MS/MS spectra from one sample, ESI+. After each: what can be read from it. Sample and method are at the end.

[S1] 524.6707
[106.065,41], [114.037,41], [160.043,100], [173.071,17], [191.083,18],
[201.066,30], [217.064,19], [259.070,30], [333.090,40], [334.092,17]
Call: By mass alone: 106.065 C7H8N+. No formula scored well. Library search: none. Retention 2.6 min.

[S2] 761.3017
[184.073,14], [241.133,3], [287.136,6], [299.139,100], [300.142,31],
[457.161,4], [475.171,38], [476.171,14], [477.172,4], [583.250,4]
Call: Tentatively Bilirubin glucuronide, C=CC1=C(C)C(=Cc2[nH]c(Cc3[nH]c(C=C4NC(=O)C(C)=C4C=C)c(C)c3CCC(=O)O)c(CCC(=O)OC3OC(C(=O)O)C(O)C(O)C3O)c2C)NC1=O or a related isomer (C39H44N4O12, [M+H]+). (p = 0.52). Retention 2.7 min.
Fragment ions: 184.073 C7H10N3O3+; 299.139 C17H19N2O3+
Ranked candidates for C39H44N4O12 [M+H]+: Bilirubin glucuronide, C=CC1=C(C)C(=Cc2[nH]c(Cc3[nH]c(C=C4NC(=O)C(C)=C4C=C)c(C)c3CCC(=O)O)c(CCC(=O)OC3OC(C(=O)O)C(O)C(O)C3O)c2C)NC1=O: 0.23; mono(glucosyluronic acid)bilirubin, C=CC1=C(C)C(=Cc2[nH]c(Cc3[nH]c(C=C4NC(=O)C(C)=C4C=C)c(C)c3CCC(=O)OC3OC(C(=O)O)C(O)C(O)C3O)c(CCC(=O)O)c2C)NC1=O: 0.21; C=CC1=C(C)C(=Cc2[nH]c(Cc3[nH]c(C=C4NC(=O)C(C)=C4C=C)c(C)c3CCC(=O)O)c(CCC(=O)OC3C(O)C(O)OC(C(=O)O)C3O)c2C)NC1=O: 0.03; C=CC1=C(C)C(=Cc2[nH]c(Cc3[nH]c(C=C4NC(=O)C(C)=C4C=C)c(C)c3CCC(=O)O)c(CCC(=O)OC3C(O)OC(C(=O)O)C(O)C3O)c2C)NC1=O: 0.03; none of these: 0.50

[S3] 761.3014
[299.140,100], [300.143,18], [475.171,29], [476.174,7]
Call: Tentatively Bilirubin glucuronide, C=CC1=C(C)C(=Cc2[nH]c(Cc3[nH]c(C=C4NC(=O)C(C)=C4C=C)c(C)c3CCC(=O)O)c(CCC(=O)OC3OC(C(=O)O)C(O)C(O)C3O)c2C)NC1=O or a related isomer (C39H44N4O12, [M+H]+). (p = 0.53). Retention 2.8 min.
Fragment ions: 299.140 C17H19N2O3+
Ranked candidates for C39H44N4O12 [M+H]+: Bilirubin glucuronide, C=CC1=C(C)C(=Cc2[nH]c(Cc3[nH]c(C=C4NC(=O)C(C)=C4C=C)c(C)c3CCC(=O)O)c(CCC(=O)OC3OC(C(=O)O)C(O)C(O)C3O)c2C)NC1=O: 0.23; mono(glucosyluronic acid)bilirubin, C=CC1=C(C)C(=Cc2[nH]c(Cc3[nH]c(C=C4NC(=O)C(C)=C4C=C)c(C)c3CCC(=O)OC3OC(C(=O)O)C(O)C(O)C3O)c(CCC(=O)O)c2C)NC1=O: 0.21; C=CC1=C(C)C(=Cc2[nH]c(Cc3[nH]c(C=C4NC(=O)C(C)=C4C=C)c(C)c3CCC(=O)O)c(CCC(=O)OC3C(O)C(O)OC(C(=O)O)C3O)c2C)NC1=O: 0.03; C=CC1=C(C)C(=Cc2[nH]c(Cc3[nH]c(C=C4NC(=O)C(C)=C4C=C)c(C)c3CCC(=O)O)c(CCC(=O)OC3C(O)OC(C(=O)O)C(O)C3O)c2C)NC1=O: 0.03; none of these: 0.50

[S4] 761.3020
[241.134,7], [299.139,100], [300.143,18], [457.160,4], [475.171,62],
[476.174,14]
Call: Tentative composition C39H45N4O12+. (p = 0.69). Retention 2.9 min.
Fragment ions: 241.134 C15H17N2O+; 299.139 C17H19N2O3+
Ranked candidates for C39H44N4O12 [M+H]+: Bilirubin glucuronide, C=CC1=C(C)C(=Cc2[nH]c(Cc3[nH]c(C=C4NC(=O)C(C)=C4C=C)c(C)c3CCC(=O)O)c(CCC(=O)OC3OC(C(=O)O)C(O)C(O)C3O)c2C)NC1=O: 0.30; mono(glucosyluronic acid)bilirubin, C=CC1=C(C)C(=Cc2[nH]c(Cc3[nH]c(C=C4NC(=O)C(C)=C4C=C)c(C)c3CCC(=O)OC3OC(C(=O)O)C(O)C(O)C3O)c(CCC(=O)O)c2C)NC1=O: 0.12; C=CC1=C(C)C(=Cc2[nH]c(Cc3[nH]c(C=C4NC(=O)C(C)=C4C=C)c(C)c3CCC(=O)O)c(CCC(=O)OC3C(O)OC(C(=O)O)C(O)C3O)c2C)NC1=O: 0.08; none of these: 0.50

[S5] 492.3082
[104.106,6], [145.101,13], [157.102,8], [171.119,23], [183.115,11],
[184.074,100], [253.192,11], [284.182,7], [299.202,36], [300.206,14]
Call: Probably LPC 16:2, C24H46NO7P, as [M+H]+. (p = 0.76). Retention 3.0 min.
Fragment ions: 145.101 C11H13+; 157.102 C12H13+; 183.115 C7H20O3P+; 184.074 C5H15NO4P+; 253.192 C12H30O3P+

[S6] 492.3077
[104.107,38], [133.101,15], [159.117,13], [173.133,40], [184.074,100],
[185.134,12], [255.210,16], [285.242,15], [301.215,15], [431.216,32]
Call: Probably LPC 16:2, C24H46NO7P, as [M+H]+. (p = 0.75). Retention 3.1 min.
Fragment ions: 104.107 C5H14NO+; 133.101 C10H13+; 159.117 C12H15+; 173.133 C13H17+; 185.134 C14H17+; 255.210 C19H27+; 285.242 C17H33O3+

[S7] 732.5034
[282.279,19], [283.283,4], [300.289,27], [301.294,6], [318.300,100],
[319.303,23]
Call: Formula candidates: C42H70NO9+ (score 0.41, explains 84%). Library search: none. Retention 3.1 min.

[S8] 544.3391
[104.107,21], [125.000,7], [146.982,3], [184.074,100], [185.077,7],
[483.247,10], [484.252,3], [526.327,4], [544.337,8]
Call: Probably LPC 20:4, C28H50NO7P, as [M+H]+. (p = 0.89). Retention 3.4 min.
Fragment ions: 104.107 C5H14NO+; 125.000 C2H6O4P+; 184.074 C5H15NO4P+; 544.337 C28H51NO7P+ (precursor)

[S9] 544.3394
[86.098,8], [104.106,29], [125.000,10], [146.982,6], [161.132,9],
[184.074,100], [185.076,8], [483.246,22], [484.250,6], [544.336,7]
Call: Tentatively the lipid LPC 20:4 (C28H50NO7P, [M+H]+). (p = 0.69). Retention 3.5 min.
Fragment ions: 86.098 C5H12N+; 104.106 C5H14NO+; 125.000 C2H6O4P+; 161.132 C12H17+; 544.336 C28H51NO7P+ (precursor)

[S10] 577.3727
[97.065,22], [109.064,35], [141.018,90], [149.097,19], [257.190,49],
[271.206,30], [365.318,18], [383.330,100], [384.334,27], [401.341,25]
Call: Ion C33H53O8+, likely [M+H]+ of C33H52O8; structure open. Likely class: Steroids and steroid derivatives. (p = 0.85). Retention 3.6 min.
Fragment ions: 97.065 C6H9O+; 109.064 C7H9O+; 141.018 C6H5O4+; 149.097 C10H13O+; 257.190 C18H25O+; 271.206 C19H27O+; 365.318 C27H41+; 383.330 C27H43O+; 401.341 C27H45O2+

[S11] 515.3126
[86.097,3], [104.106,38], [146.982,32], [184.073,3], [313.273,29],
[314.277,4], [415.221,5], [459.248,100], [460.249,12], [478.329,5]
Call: Mass differences fit C4H8 to 459.248. By mass alone: 104.106 C5H14NO+. No formula scored well. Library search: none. Retention 3.6 min.

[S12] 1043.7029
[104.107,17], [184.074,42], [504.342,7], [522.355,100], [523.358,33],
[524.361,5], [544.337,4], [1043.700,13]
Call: The ion is C52H105N2O14P2+. Some main peaks are unassigned, so the spectrum may be mixed. Retention 3.8 min.

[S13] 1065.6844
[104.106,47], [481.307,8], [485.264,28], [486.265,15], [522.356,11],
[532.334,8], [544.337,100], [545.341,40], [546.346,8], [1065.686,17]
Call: The ion is C52H104N2NaO14P2+. Some main peaks are unassigned, so the spectrum may be mixed. Retention 3.8 min.

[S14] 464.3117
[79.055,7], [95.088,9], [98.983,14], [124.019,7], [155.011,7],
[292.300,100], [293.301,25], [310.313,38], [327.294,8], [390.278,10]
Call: Probably LPE O-18:2, C23H46NO6P, as [M+H]+. (p = 0.78). Retention 3.9 min.
Fragment ions: 79.055 C6H7+; 155.011 C3H8O5P+; 292.300 C20H38N+; 310.313 C20H40NO+; 390.278 C20H41NO4P+

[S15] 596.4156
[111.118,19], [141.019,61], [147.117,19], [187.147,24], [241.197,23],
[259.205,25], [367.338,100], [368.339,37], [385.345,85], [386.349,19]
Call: Ion C33H58NO8+, likely [M+NH4]+ of C33H54O8; structure open. Likely class: Steroids and steroid derivatives. (p = 0.81). Retention 3.9 min.
Fragment ions: 111.118 C8H15+; 141.019 C6H5O4+; 147.117 C11H15+; 187.147 C14H19+; 241.197 C18H25+; 259.205 C18H27O+; 367.338 C27H43+; 385.345 C27H45O+

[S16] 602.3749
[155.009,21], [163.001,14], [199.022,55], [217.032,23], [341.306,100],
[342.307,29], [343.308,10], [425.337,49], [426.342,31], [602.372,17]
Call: Tentative composition C33H54NaO8+. The selected precursor is its M+1 isotope peak. (p = 0.71). Retention 4.0 min.

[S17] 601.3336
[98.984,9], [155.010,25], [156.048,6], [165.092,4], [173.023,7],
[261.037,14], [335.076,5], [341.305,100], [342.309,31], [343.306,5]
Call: Probably LPI 18:0, C27H53O12P, as [M+H]+. (p = 0.74). Retention 4.0 min.
Fragment ions: 98.984 H4O4P+; 155.010 C3H8O5P+; 165.092 C10H13O2+; 261.037 C6H14O9P+; 335.076 C9H20O11P+; 341.305 C21H41O3+

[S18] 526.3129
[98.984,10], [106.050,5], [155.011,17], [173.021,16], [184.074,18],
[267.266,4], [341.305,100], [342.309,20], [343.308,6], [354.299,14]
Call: Tentatively the lipid LPS 18:0 (C24H48NO9P, [M+H]+). (p = 0.56). Retention 4.1 min.
Fragment ions: 98.984 H4O4P+; 106.050 C3H8NO3+; 155.011 C3H8O5P+; 173.021 C3H10O6P+; 184.074 C5H15NO4P+; 341.305 C21H41O3+; 354.299 C21H40NO3+

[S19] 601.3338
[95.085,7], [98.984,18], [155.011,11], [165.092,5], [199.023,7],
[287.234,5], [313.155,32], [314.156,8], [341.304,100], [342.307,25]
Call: Probably LPI 18:0, C27H53O12P, as [M+H]+. (p = 0.76). Retention 4.1 min.
Fragment ions: 95.085 C7H11+; 98.984 H4O4P+; 155.011 C3H8O5P+; 165.092 C10H13O2+; 199.023 C8H7O6+; 313.155 C16H26O4P+; 341.304 C21H41O3+

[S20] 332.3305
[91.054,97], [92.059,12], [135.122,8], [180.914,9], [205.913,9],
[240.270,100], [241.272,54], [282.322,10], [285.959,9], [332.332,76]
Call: The ion is C23H42N+. A better scan would help confirm this. (p = 0.94). Retention 4.2 min.
Fragment ions: 91.054 C7H7+; 240.270 C16H34N+; 332.332 C23H42N+ (precursor)

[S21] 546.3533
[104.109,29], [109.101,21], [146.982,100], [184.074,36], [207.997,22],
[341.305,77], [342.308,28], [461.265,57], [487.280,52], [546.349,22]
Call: Probably LPC 18:0, C26H54NO7P, as [M+Na]+. (p = 0.74). Retention 4.2 min.
Fragment ions: 104.109 C5H14NO+; 109.101 C8H13+; 146.982 C2H5NaO4P+; 341.305 C21H41O3+; 461.265 C21H43NaO7P+; 487.280 C23H45NaO7P+; 546.349 C26H54NNaO7P+ (precursor)

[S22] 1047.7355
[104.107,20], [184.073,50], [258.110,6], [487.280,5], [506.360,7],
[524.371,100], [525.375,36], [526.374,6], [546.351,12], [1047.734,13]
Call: The ion is C52H109N2O14P2+. Some main peaks are unassigned, so the spectrum may be mixed. Retention 4.3 min.

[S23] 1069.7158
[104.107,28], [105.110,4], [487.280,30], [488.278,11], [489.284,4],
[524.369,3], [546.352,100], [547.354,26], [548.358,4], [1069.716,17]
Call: The ion is C52H108N2NaO14P2+. Some main peaks are unassigned, so the spectrum may be mixed. Retention 4.3 min.

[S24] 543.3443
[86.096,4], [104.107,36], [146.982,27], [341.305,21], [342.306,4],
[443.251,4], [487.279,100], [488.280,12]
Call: Mass differences fit C4H8 to 487.279. By mass alone: 104.107 C5H14NO+. No formula scored well. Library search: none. Retention 4.3 min.

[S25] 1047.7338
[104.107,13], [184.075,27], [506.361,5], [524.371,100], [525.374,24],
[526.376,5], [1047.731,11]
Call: The ion is C52H109N2O14P2+. Some main peaks are unassigned, so the spectrum may be mixed. Retention 4.4 min.

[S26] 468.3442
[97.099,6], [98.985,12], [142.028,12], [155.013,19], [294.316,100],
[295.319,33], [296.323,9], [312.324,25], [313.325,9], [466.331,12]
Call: Probably LPE O-18:0, C23H50NO6P, as [M+H]+. (p = 0.84). Retention 4.4 min.
Fragment ions: 98.985 H4O4P+; 294.316 C20H40N+; 312.324 C20H42NO+

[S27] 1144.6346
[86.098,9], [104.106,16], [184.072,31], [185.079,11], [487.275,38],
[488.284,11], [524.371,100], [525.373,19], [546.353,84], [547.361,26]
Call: By mass alone: 104.106 C5H14NO+. No formula scored well. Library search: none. Retention 4.4 min.

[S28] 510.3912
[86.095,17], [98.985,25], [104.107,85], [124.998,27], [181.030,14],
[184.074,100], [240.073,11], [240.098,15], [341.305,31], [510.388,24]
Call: Probably LPC O-18:0, C26H56NO6P, as [M+H]+. (p = 0.72). Retention 4.6 min.
Fragment ions: 86.095 C5H12N+; 98.985 H4O4P+; 104.107 C5H14NO+; 240.098 C8H19NO5P+; 341.305 C21H41O3+; 510.388 C26H57NO6P+ (precursor)

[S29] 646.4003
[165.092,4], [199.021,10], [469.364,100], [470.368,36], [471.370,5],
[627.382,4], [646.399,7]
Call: No formula scored well. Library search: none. Retention 4.6 min.

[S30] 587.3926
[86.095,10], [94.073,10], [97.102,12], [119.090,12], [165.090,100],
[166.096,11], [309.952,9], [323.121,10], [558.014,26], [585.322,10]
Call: By mass alone: 97.102 C7H13+, 86.095 C5H12N+. No formula scored well. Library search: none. Retention 4.7 min.

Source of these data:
Source: Mus musculus
Instrument: impact
Sample: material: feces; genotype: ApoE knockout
Dataset: ApoE-Knockout Mice Hypoxia Antibiotics
